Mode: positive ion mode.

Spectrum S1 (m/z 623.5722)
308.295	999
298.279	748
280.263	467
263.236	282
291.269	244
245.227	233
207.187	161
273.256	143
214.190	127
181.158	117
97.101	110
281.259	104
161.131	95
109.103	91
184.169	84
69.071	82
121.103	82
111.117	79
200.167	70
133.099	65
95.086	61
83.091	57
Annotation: Low-mass fragments fit 111.117 C8H15+, 109.103 C8H13+, 97.101 C7H13+, 69.071 C5H9+. Elutes at 7.4 min.

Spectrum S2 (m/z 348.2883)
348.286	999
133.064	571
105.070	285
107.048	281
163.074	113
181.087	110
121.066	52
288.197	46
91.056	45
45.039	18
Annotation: Formula candidates: C22H38NO2+, score 0.73. Top candidate: [M+H]+ of C22H37NO2. Assuming C22H38NO2+: main product ions: 163.074 C10H11O2+, 133.064 C9H9O+, 121.066 C8H9O+, 107.048 C7H7O+, 105.070 C8H9+. Elutes at 7.5 min.

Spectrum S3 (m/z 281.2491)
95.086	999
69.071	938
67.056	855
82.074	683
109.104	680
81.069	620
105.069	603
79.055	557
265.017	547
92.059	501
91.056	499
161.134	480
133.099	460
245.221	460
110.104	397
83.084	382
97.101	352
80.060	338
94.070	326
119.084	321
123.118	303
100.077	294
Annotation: Composition C18H33O2+; not identified further. A better scan would help confirm this. Some main peaks are unassigned, so the spectrum may be mixed. Elutes at 7.3 min.

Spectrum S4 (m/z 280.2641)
95.086	999	C7H11+
81.071	927	C6H9+
149.023	859
150.027	800
69.070	715	C5H9+
67.054	714	C5H7+
263.235	633	C18H31O+ (NH3 lost)
83.086	559	C6H11+
109.101	518	C8H13+
55.055	474	C4H7+
91.054	460	C7H7+
77.038	446	C6H5+
93.068	428
105.069	321	C8H9+
121.104	317
245.225	307	C18H29+ (H2O + NH3 lost)
97.100	296	C7H13+
114.089	293
135.115	273
189.163	269
65.039	262	C5H5+
151.147	259	C11H19+
Annotation: Tentatively the lipid FA 18:2 amide (C18H33NO, [M+H]+). Elutes at 7.4 min.

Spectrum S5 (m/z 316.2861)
97.101	999	C7H13+
55.055	592	C4H7+
95.086	564	C7H11+
81.071	540	C6H9+
83.087	485
121.099	426
105.068	395	C8H9+
133.100	391	C10H13+
67.056	355	C5H7+
79.055	344	C6H7+
147.115	323
69.071	320	C5H9+
93.067	280
123.117	268	C9H15+
109.101	253	C8H13+
107.078	250
161.131	246	C12H17+
263.237	235	C18H31O+ (2 H2O + NH3 lost)
175.144	192
111.114	178
119.095	158
83.050	154	C5H7O+
Annotation: Ion C18H38NO3+, likely [M+NH4]+ of C18H34O3; structure open. Elutes at 7.4 min.
Structure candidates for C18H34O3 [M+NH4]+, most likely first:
- FA 18:1+1O, CCCCCCCCC1OC1CCCCCCCC(=O)O (30%)
- 10-Oxooctadecanoic acid, CCCCCCCCC(=O)CCCCCCCCC(=O)O (9%)
- other (61%)

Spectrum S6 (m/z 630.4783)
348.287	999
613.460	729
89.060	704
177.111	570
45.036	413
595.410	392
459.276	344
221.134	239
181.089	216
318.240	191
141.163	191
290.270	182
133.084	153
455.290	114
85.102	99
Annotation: Low-mass fragments fit 141.163 C10H21+, 89.060 C4H9O2+, 85.102 C6H13+. Often a marker: 89.060 (polyethylene glycol unit); isomers are possible. Elutes at 7.4 min.

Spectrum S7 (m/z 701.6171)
665.591	999
384.327	617	C26H42NO+
701.615	330	C44H81N2O4+ (precursor)
683.603	285	C44H79N2O3+ (H2O lost)
401.353	280	C26H45N2O+
355.305	117
665.617	106
539.313	72
298.275	54	C18H36NO2+
406.314	42
157.100	39
117.073	34
263.235	34
131.082	24
Annotation: Tentative composition C44H81N2O4+. Class: Fatty Acyls. Elutes at 7.4 min.

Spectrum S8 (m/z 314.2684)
279.233	999	C18H31O2+ (H2O + NH3 lost)
99.082	559	C6H11O+
105.072	537
147.119	518
243.205	484
81.071	469	C6H9+
113.095	433	C7H13O+
93.072	355
121.102	339	C9H13+
79.058	274
109.103	243	C8H13+
91.056	240	C7H7+
95.086	227	C7H11+
67.056	206
131.086	178	C10H11+
123.116	172	C9H15+
71.087	163	C5H11+
107.081	160
149.133	142	C11H17+
297.251	134
159.114	98
135.114	90
Annotation: Ion C18H36NO3+, likely [M+NH4]+ of C18H32O3; structure open. Elutes at 7.5 min.

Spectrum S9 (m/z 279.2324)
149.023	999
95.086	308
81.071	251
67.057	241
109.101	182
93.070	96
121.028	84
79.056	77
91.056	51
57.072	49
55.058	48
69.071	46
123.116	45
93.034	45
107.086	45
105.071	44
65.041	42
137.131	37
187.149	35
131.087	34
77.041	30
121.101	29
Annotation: Composition C18H31O2+; not identified further. May be an in-source fragment. Some main peaks are unassigned, so the spectrum may be mixed. Elutes at 7.5 min.

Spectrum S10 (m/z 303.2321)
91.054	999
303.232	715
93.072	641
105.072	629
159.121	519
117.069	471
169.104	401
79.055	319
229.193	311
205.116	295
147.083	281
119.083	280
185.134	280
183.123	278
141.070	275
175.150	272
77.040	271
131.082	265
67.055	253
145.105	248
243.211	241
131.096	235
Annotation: Composition C20H31O2+; not identified further. Some main peaks are unassigned, so the spectrum may be mixed. Elutes at 7.4 min.

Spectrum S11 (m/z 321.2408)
79.055	999	C6H7+
205.158	891	C14H21O+
131.084	778
93.069	491	C7H9+
203.869	485
91.059	324
81.034	306	C5H5O+
109.103	236	C8H13+
107.087	234	C8H11+
77.038	199	C6H5+
67.059	185
113.063	120
71.089	95
Annotation: Ion C20H33O3+, likely [M+H]+ of C20H32O3; structure open. Elutes at 7.5 min.

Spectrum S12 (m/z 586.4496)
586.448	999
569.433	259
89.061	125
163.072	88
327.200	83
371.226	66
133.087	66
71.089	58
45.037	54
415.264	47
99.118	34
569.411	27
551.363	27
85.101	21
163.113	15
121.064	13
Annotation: Composition C29H64NO10+; not identified further. A better scan would help confirm this. Elutes at 7.5 min.

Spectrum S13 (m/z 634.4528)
634.456	999	C33H64NO10+ (precursor)
617.418	301
89.059	191	C4H9O2+
221.140	144	C10H21O5+
133.086	140	C6H13O3+
291.236	110
617.438	107
617.470	99
335.255	98	C21H35O3+
177.110	90
337.242	66
320.257	64	C20H34NO2+
163.109	55
147.077	52
573.395	51	C31H57O9+ (C2H7NO lost)
253.145	46	C14H21O4+
235.133	44	C14H19O3+
321.249	38
303.236	37
265.167	35	C12H25O6+
593.294	35
491.296	32
Annotation: Tentative composition C33H64NO10+. Elutes at 7.5 min.

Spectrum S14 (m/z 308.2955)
273.256	999	C20H33+ (H2O + NH3 lost)
95.087	988	C7H11+
81.071	836	C6H9+
291.267	648	C20H35O+ (NH3 lost)
69.072	565
109.104	490
67.056	462
55.057	453
83.087	420	C6H11+
91.055	378	C7H7+
308.295	368	C20H38NO+ (precursor)
97.103	311	C7H13+
161.133	292	C12H17+
123.117	288	C9H15+
93.070	277	C7H9+
119.086	256	C9H11+
79.056	236
105.071	232	C8H9+
121.099	225
133.102	221	C10H13+
114.092	201	C6H12NO+
147.118	197	C11H15+
Annotation: Ion C20H38NO+, likely [M+H]+ of C20H37NO; structure open. Elutes at 7.4 min.

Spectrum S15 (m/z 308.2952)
81.071	999	C6H9+
95.086	909	C7H11+
291.269	834	C20H35O+ (NH3 lost)
69.072	684	C5H9+
273.258	530	C20H33+ (H2O + NH3 lost)
109.101	499	C8H13+
55.056	479
67.056	423	C5H7+
83.086	422	C6H11+
79.056	375
308.297	369	C20H38NO+ (precursor)
93.069	355	C7H9+
91.055	316	C7H7+
97.101	316	C7H13+
133.099	285
147.117	280	C11H15+
105.070	259	C8H9+
121.101	238	C9H13+
119.085	212	C9H11+
137.131	203	C10H17+
123.116	186	C9H15+
71.086	173	C5H11+
Annotation: Ion C20H38NO+, likely [M+H]+ of C20H37NO; structure open. Elutes at 7.5 min.

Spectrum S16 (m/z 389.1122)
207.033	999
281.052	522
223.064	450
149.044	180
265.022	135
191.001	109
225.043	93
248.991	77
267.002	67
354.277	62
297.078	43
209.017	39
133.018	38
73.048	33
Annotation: Likely siloxane background ion. Elutes at 7.4 min.

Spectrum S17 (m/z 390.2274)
133.065	999	C9H9O+
107.049	536	C7H7O+
163.076	535	C10H11O2+
147.081	401	C10H11O+
105.071	376	C8H9+
298.305	304
373.178	303
342.340	233
132.100	232
173.079	201	C8H13O4+
181.088	174
145.064	160	C10H9O+
91.055	136	C7H7+
121.066	128	C8H9O+
119.088	120
208.036	96
135.082	95	C9H11O+
88.075	93
155.067	79
282.050	78
210.068	77
93.072	74
Annotation: Tentative composition C22H32NO5+. Elutes at 7.3 min.

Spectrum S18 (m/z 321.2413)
321.239	999	C18H34NaO3+ (precursor)
85.066	411	C5H9O+
95.086	326	C7H11+
179.141	299
81.070	201	C6H9+
Annotation: Ion C18H34NaO3+, likely [M+Na]+ of C18H34O3; structure open. This ion alone may not settle the call. Elutes at 7.4 min.

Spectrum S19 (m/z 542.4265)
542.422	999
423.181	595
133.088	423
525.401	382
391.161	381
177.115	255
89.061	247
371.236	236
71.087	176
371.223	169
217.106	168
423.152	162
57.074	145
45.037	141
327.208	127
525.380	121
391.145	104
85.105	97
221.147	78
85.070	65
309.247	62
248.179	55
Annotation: Tentative composition C27H60NO9+. Elutes at 7.5 min.

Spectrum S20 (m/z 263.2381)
81.071	999	C6H9+
67.056	957
95.086	610	C7H11+
245.227	571	C18H29+ (H2O lost)
263.239	493	C18H31O+ (precursor)
91.055	367	C7H7+
109.100	360	C8H13+
107.090	356
123.121	337
69.070	337	C5H9+
55.056	210
161.127	206
77.041	196
93.070	195	C7H9+
133.103	187
121.103	178	C9H13+
147.112	147
72.937	104
119.086	88	C9H11+
116.960	88
109.066	85	C7H9O+
105.070	83	C8H9+
Annotation: Composition C18H31O+; not identified further. Elutes at 7.4 min.

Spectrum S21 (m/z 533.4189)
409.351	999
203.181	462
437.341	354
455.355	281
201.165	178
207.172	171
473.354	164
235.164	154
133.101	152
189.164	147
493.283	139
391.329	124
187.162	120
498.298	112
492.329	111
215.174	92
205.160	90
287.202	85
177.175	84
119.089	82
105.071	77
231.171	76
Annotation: Tentative composition C33H57O5+. Elutes at 7.5 min.

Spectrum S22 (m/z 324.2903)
95.086	999	C7H11+
307.262	734	C20H35O2+ (NH3 lost)
81.070	588	C6H9+
109.102	415	C8H13+
67.055	295	C5H7+
79.055	203	C6H7+
289.248	201
123.117	196	C9H15+
93.069	178	C7H9+
55.058	137
43.058	136
127.110	133
324.286	120
99.079	117	C6H11O+
71.086	112	C5H11+
133.098	102
121.103	89	C9H13+
193.157	82	C13H21O+
69.070	79	C5H9+
179.138	79
175.146	78
107.084	76	C8H11+
Annotation: Ion C20H38NO2+, likely [M+NH4]+ of C20H34O2; structure open. Elutes at 7.5 min.

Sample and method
Source given for the study: unidentified soil organisms
Acquired on: TripleTOF 5600
Material: soil
Method: positive mode, TripleTOF 5600
Data set: Nitrogen deposition soil samples
